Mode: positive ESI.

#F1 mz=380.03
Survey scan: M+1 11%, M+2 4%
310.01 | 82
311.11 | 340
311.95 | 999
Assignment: Reads as inorganic or metal-containing ion. This scan alone may not settle the call. (p = 0.78). RT = 31.5 min Collision energy 35.

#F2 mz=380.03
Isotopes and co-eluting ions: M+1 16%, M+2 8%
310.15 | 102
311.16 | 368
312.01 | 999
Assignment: Reads as inorganic or metal-containing ion. This scan alone may not settle the call. (p = 0.78). RT = 31.5 min Collision energy 35.

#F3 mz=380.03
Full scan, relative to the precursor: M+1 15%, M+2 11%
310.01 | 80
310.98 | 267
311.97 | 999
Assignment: Reads as inorganic or metal-containing ion. This scan alone may not settle the call. (p = 0.78). RT = 31.5 min Collision energy 35.

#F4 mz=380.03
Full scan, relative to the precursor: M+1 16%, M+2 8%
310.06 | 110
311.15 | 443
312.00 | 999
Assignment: Reads as inorganic or metal-containing ion. This scan alone may not settle the call. (p = 0.78). RT = 31.6 min Collision energy 35.

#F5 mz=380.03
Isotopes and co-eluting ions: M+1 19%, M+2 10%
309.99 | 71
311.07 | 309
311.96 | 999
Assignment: Reads as inorganic or metal-containing ion. This scan alone may not settle the call. (p = 0.78). RT = 31.6 min Collision energy 35.

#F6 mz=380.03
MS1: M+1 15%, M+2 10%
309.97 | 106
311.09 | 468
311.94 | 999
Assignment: Reads as inorganic or metal-containing ion. This scan alone may not settle the call. (p = 0.78). RT = 31.6 min Collision energy 35.

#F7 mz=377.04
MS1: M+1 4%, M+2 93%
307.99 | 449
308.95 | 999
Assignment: Reads as inorganic or metal-containing ion. This scan alone may not settle the call. (p = 0.78). RT = 31.7 min Collision energy 35.

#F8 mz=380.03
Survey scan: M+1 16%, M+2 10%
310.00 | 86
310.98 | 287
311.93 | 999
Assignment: Reads as inorganic or metal-containing ion. This scan alone may not settle the call. (p = 0.78). RT = 31.7 min Collision energy 35.

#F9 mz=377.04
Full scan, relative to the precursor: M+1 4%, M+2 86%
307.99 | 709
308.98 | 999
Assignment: Reads as inorganic or metal-containing ion. This scan alone may not settle the call. (p = 0.78). RT = 31.7 min Collision energy 35.

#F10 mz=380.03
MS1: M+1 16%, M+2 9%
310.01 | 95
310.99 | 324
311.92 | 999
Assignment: Reads as inorganic or metal-containing ion. This scan alone may not settle the call. (p = 0.78). RT = 31.7 min Collision energy 35.

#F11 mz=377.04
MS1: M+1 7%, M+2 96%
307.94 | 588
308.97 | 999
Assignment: Reads as inorganic or metal-containing ion. This scan alone may not settle the call. (p = 0.78). RT = 31.7 min Collision energy 35.

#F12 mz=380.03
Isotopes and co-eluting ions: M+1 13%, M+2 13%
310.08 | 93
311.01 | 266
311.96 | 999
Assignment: Reads as inorganic or metal-containing ion. This scan alone may not settle the call. (p = 0.78). RT = 31.7 min Collision energy 35.

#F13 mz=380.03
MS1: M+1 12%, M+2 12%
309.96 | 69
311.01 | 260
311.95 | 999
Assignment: Reads as inorganic or metal-containing ion. (p = 0.80). RT = 31.8 min Collision energy 35.

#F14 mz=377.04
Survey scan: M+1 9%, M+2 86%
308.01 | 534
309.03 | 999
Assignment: Reads as inorganic or metal-containing ion. This scan alone may not settle the call. (p = 0.78). RT = 31.8 min Collision energy 35.

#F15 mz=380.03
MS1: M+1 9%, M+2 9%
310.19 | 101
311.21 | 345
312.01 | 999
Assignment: Reads as inorganic or metal-containing ion. This scan alone may not settle the call. (p = 0.78). RT = 31.8 min Collision energy 35.

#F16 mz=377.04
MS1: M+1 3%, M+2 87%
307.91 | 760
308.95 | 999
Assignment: Reads as inorganic or metal-containing ion. (p = 0.80). RT = 31.8 min Collision energy 35.

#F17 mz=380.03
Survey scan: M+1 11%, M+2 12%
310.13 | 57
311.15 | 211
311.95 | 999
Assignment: Reads as inorganic or metal-containing ion. This scan alone may not settle the call. (p = 0.78). RT = 31.8 min Collision energy 35.

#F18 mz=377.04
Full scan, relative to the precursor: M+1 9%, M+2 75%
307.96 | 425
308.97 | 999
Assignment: Reads as inorganic or metal-containing ion. This scan alone may not settle the call. (p = 0.78). RT = 31.8 min Collision energy 35.

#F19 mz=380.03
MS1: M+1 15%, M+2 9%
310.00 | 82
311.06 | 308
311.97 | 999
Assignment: Reads as inorganic or metal-containing ion. This scan alone may not settle the call. (p = 0.78). RT = 31.9 min Collision energy 35.

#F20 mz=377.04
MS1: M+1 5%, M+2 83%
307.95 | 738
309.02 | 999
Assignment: Reads as inorganic or metal-containing ion. This scan alone may not settle the call. (p = 0.78). RT = 31.9 min Collision energy 35.

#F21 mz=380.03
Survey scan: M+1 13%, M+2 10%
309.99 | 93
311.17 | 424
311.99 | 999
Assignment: Reads as inorganic or metal-containing ion. This scan alone may not settle the call. (p = 0.78). RT = 31.9 min Collision energy 35.

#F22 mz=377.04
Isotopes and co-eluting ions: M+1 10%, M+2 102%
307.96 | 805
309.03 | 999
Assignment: Reads as inorganic or metal-containing ion. This scan alone may not settle the call. (p = 0.78). RT = 31.9 min Collision energy 35.

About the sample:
Organism listed for the study: Spinacia oleracea
Mass spectrometer: LTQ-FT (Thermo Fisher Scientific)
Run details: cultivar: Nihon; treatment: UV cut film; organism: Spinacia oleracea
